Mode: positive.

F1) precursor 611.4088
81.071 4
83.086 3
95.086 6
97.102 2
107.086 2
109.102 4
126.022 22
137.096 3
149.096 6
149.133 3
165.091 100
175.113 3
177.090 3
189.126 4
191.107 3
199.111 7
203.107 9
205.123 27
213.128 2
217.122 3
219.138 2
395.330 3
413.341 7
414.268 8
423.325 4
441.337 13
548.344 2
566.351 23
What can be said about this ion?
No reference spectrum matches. No confident formula. Mass differences fit C2H7N to 566.351. Low-mass fragments fit 149.096 C10H13O+, 95.086 C7H11+. Retention time: 588 s.

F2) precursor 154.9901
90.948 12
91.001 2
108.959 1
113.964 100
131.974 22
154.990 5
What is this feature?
Reads as inorganic or metal-containing ion. Retention time: 405 s.

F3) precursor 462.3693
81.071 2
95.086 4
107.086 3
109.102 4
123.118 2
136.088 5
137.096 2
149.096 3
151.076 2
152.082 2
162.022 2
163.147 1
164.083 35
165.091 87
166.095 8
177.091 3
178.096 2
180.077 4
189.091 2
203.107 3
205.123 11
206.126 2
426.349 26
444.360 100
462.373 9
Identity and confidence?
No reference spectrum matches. Candidate ion formulas, none certain: C27H48N3O3+ 0.74; C25H53NO4P+ 0.10. Top candidate: [M+H]+ of C27H47N3O3. Assuming C27H48N3O3+: main product ions: 444.360 C27H46N3O2+, 426.349 C27H44N3O+, 205.123 C13H17O2+, 165.091 C10H13O2+, 95.086 C7H11+. Mass differences fit H2O to 444.360, 2 H2O to 426.349. Retention time: 445 s.

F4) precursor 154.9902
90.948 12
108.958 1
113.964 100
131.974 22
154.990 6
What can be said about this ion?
Reads as inorganic or metal-containing ion. Retention time: 410 s.

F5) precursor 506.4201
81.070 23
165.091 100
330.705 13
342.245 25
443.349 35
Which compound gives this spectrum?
Ion formula probably C31H56NO4+. Likely class: Prenol lipids. This scan alone may not settle the call. Retention time: 476 s.
Peaks: m/z 165.091 C10H13O2+; m/z 81.070 C6H9+

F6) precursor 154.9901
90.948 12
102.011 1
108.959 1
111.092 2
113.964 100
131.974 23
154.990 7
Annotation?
Reads as inorganic or metal-containing ion. Retention time: 434 s.

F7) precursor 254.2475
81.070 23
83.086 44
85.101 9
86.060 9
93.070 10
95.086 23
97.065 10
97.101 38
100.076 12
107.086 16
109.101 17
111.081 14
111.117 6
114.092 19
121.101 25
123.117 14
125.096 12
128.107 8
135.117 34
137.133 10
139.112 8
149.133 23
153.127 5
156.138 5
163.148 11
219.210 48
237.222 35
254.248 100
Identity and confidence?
Likely formula C16H31NO ([M+H]+, ion C16H32NO+). Likely class: Fatty Acyls. Retention time: 406 s.
Peaks: m/z 254.248 C16H32NO+ (precursor); m/z 237.222 C16H29O+ (loss of NH3); m/z 219.210 C16H27+ (loss of H2O + NH3); m/z 156.138 C9H18NO+ (loss of C7H14); m/z 153.127 C10H17O+ (loss of C6H15N); m/z 139.112 C9H15O+ (loss of C7H17N); m/z 137.133 C10H17+ (loss of C6H15NO); m/z 135.117 C10H15+ (loss of C6H17NO); m/z 128.107 C7H14NO+ (loss of C9H18); m/z 125.096 C8H13O+ (loss of C8H19N); m/z 123.117 C9H15+ (loss of C7H17NO); m/z 114.092 C6H12NO+ (loss of C10H20); m/z 111.117 C8H15+ (loss of C8H17NO); m/z 111.081 C7H11O+ (loss of C9H21N); m/z 109.101 C8H13+ (loss of C8H19NO); m/z 107.086 C8H11+ (loss of C8H21NO); m/z 100.076 C5H10NO+ (loss of C11H22); m/z 97.101 C7H13+ (loss of C9H19NO); m/z 97.065 C6H9O+ (loss of C10H23N); m/z 95.086 C7H11+ (loss of C9H21NO); m/z 93.070 C7H9+ (loss of C9H23NO); m/z 86.060 C4H8NO+ (loss of C12H24); m/z 85.101 C6H13+ (loss of C10H19NO); m/z 83.086 C6H11+ (loss of C10H21NO); m/z 81.070 C6H9+ (loss of C10H23NO)

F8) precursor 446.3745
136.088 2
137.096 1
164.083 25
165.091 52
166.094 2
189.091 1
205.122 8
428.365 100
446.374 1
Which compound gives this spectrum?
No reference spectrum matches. Candidate ion formulas, none certain: C27H48N3O2+ 0.86. Top candidate: [M+H]+ of C27H47N3O2. Assuming C27H48N3O2+: fragment formulas: 428.365 C27H46N3O+, 205.122 C13H17O2+, 165.091 C10H13O2+. Mass differences fit H2O to 428.365. Retention time: 485 s.

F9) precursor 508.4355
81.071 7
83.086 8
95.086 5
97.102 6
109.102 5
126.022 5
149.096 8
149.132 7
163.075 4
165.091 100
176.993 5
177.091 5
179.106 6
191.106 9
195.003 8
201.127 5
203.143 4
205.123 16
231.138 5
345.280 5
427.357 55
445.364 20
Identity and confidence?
Ion formula probably C31H58NO4+. Retention time: 468 s.
Peaks: m/z 427.357 C29H47O2+ (loss of C2H11NO2); m/z 231.138 C15H19O2+; m/z 205.123 C13H17O2+; m/z 203.143 C14H19O+; m/z 201.127 C14H17O+; m/z 191.106 C12H15O2+; m/z 177.091 C11H13O2+; m/z 165.091 C10H13O2+; m/z 163.075 C10H11O2+; m/z 149.132 C11H17+; m/z 149.096 C10H13O+; m/z 109.102 C8H13+; m/z 97.102 C7H13+; m/z 95.086 C7H11+; m/z 83.086 C6H11+; m/z 81.071 C6H9+

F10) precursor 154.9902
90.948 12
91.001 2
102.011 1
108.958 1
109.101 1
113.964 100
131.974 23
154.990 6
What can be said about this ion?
Reads as inorganic or metal-containing ion. Retention time: 380 s.

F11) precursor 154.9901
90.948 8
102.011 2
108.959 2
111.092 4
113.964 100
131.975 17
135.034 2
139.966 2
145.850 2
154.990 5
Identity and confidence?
Reads as iron adduct ion (FeC4H7N2O+). Retention time: 478 s.

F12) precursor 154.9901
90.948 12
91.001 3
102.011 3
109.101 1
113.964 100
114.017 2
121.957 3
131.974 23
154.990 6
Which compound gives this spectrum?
Reads as iron adduct ion (FeC4H7N2O+). Retention time: 465 s.

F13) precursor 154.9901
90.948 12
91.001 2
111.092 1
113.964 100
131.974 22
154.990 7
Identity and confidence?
Reads as inorganic or metal-containing ion. Retention time: 420 s.

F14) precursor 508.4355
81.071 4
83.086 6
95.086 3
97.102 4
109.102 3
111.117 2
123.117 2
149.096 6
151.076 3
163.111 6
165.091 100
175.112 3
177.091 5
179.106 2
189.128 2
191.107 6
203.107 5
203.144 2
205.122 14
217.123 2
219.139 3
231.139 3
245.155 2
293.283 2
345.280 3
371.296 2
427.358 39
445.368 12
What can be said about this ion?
Likely formula C31H54O4 ([M+NH4]+, ion C31H58NO4+). Likely class: Prenol lipids. Retention time: 463 s.
Peaks: m/z 445.368 C29H49O3+ (loss of C2H9NO); m/z 427.358 C29H47O2+ (loss of C2H11NO2); m/z 205.122 C13H17O2+; m/z 203.107 C13H15O2+; m/z 191.107 C12H15O2+; m/z 177.091 C11H13O2+; m/z 165.091 C10H13O2+; m/z 163.111 C11H15O+; m/z 149.096 C10H13O+; m/z 83.086 C6H11+

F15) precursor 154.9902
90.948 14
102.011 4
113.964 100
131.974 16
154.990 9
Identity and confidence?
Reads as inorganic or metal-containing ion. Retention time: 483 s.

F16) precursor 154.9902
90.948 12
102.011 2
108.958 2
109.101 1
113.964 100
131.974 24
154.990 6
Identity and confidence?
Reads as inorganic or metal-containing ion. Retention time: 385 s.

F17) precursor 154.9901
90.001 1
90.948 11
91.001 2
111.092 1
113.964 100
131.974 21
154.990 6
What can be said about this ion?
Reads as iron adduct ion (FeC4H7N2O+). Retention time: 429 s.

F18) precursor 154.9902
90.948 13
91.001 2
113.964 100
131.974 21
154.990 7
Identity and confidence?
Reads as inorganic or metal-containing ion. Retention time: 399 s.

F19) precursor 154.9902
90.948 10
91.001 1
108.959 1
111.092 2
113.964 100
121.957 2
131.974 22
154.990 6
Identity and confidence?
Reads as iron adduct ion (FeC4H7N2O+). Retention time: 450 s.

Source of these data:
Organism: Mus musculus
Acquired on: Q Exactive
Method: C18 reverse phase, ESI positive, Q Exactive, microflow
Health: healthy
Extract: methanol-water (4:1)
Material: feces
Treatment: normal diet (control)
Time: day 61
Dataset: 09182020 Mouse diet study microflow
Tags: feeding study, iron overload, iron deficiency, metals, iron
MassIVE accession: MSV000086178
